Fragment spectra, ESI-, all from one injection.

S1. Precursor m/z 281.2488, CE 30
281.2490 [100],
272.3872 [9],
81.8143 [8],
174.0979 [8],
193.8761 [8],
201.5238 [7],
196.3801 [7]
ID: Ion formula probably C18H33O2-. This scan alone may not settle the call. It comes off at 283 s.

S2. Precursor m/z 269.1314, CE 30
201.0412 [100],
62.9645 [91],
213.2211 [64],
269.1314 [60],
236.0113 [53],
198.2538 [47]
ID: Ion formula probably C14H22O3P-. This scan alone may not settle the call. The spectrum may be mixed. It comes off at 283 s.

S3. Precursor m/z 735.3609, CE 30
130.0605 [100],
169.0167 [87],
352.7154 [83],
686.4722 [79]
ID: Ion formula probably C38H55O14-. This scan alone may not settle the call. Much of the strong signal is not assigned to this ion. It comes off at 283 s.

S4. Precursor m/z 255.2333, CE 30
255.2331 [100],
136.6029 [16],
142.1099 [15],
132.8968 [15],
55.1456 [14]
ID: Ion formula probably C16H31O2-. This scan alone may not settle the call. The spectrum may be mixed. It comes off at 284 s.

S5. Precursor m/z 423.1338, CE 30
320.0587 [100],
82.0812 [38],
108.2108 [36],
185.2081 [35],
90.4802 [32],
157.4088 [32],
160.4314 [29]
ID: [M+Cl]- of C20H24N2O6, probably Nisoldipine, COC(=O)C1=C(C)NC(C)=C(C(=O)OCC(C)C)C1c1ccccc1[N+](=O)[O-]. Much of the strong signal is not assigned to this ion. It comes off at 284 s.

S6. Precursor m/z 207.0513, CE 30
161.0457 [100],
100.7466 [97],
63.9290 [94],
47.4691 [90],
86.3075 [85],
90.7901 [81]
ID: Ion formula C7H11O7-; adduct and structure open. This scan alone may not settle the call. Much of the strong signal is not assigned to this ion. It comes off at 284 s.

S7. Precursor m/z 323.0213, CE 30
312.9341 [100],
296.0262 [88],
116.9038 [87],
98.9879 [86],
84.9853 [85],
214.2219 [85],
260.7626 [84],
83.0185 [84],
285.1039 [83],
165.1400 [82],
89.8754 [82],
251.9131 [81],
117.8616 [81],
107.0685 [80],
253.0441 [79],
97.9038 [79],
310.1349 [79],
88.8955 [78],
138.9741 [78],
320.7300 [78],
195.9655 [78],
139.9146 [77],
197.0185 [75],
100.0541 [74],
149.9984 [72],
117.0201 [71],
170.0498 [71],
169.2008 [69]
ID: Reads as inorganic or metal-containing ion. This scan alone may not settle the call. Confidence 0.78. It comes off at 284 s.

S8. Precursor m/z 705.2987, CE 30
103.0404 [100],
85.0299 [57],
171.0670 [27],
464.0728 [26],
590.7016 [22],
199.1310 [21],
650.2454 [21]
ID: Formula: undetermined. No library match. It comes off at 284 s.

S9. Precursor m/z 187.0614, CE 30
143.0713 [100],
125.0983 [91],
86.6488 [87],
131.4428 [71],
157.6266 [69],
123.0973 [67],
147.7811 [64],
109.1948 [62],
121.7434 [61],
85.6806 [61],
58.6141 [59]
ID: Likely formula C8H12O5 ([M-H]-, ion C8H11O5-). Much of the strong signal is not assigned to this ion. It comes off at 285 s.

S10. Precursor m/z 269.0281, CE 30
201.0415 [100] C8H9O6- loss of CHNaO2,
74.1419 [25],
169.4078 [25],
208.9409 [22]
ID: Ion formula probably C9H10NaO8-. This ion alone may not settle the call. Confidence 0.79. It comes off at 285 s.

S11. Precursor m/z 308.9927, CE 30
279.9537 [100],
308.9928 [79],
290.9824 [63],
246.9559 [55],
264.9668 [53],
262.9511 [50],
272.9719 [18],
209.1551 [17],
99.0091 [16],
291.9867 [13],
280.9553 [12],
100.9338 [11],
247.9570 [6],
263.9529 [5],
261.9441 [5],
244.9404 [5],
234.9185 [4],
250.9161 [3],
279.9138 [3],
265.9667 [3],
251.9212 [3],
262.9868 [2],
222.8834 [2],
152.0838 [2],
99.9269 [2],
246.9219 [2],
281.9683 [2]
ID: Reads as inorganic or metal-containing ion. Confidence 0.80. It comes off at 285 s.

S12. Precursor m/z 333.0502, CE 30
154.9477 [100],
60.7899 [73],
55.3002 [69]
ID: Reads as inorganic or metal-containing ion. This scan alone may not settle the call. Confidence 0.78. It comes off at 286 s.

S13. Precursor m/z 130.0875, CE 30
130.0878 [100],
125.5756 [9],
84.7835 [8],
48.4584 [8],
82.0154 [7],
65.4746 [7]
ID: Ion formula C6H12NO2-; adduct and structure open. This scan alone may not settle the call. It comes off at 286 s.

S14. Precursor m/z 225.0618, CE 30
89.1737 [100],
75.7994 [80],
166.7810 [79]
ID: Ion formula C7H13O8-; adduct and structure open. This scan alone may not settle the call. Much of the strong signal is not assigned to this ion. It comes off at 287 s.

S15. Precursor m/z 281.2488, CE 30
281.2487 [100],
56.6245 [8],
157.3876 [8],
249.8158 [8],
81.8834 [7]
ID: Ion formula C18H33O2-; adduct and structure open. This scan alone may not settle the call. It comes off at 287 s.

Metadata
MS platform: Thermo Orbitrap Exploris 120
Preparation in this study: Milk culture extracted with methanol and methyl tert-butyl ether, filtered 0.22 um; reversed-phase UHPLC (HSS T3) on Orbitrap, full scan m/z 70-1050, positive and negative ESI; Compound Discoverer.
This injection: strain: isolate D73; group: psychrophile; method: negative ion mode; material: sterilized milk culture; treatment: psychrophilic isolate inoculated, 6.5 C for 10 days
Data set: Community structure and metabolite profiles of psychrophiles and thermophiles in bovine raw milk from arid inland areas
